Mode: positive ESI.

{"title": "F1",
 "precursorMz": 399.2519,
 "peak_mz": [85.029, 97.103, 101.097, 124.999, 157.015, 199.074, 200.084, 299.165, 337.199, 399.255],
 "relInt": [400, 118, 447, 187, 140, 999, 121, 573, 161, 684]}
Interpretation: Fragments with one fitting formula: 85.029 C4H5O2+. RT 8.2 min.

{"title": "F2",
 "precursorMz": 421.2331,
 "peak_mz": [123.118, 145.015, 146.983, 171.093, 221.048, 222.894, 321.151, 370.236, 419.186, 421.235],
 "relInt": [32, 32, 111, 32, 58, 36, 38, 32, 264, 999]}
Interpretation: Best ion formula, uncertain: C18H39NaO7P+. A better scan would help confirm this. RT 8.2 min.

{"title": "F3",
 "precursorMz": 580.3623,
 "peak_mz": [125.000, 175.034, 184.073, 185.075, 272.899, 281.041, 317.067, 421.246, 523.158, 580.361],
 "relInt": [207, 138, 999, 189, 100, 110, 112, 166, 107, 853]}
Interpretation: Best ion formula, uncertain: C28H55NO9P+. RT 8.2 min.
Peak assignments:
580.361 = C28H55NO9P+ precursor
281.041 = C9H14O8P+
184.073 = C5H15NO4P+
125.000 = C2H6O4P+

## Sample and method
Sample origin: Homo sapiens
Acquired on: maXis 4G
Preparation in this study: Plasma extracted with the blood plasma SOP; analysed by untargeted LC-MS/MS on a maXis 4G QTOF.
Material: blood plasma
Clinical group: healthy
Dataset: Nobel twin study blood plasma
MassIVE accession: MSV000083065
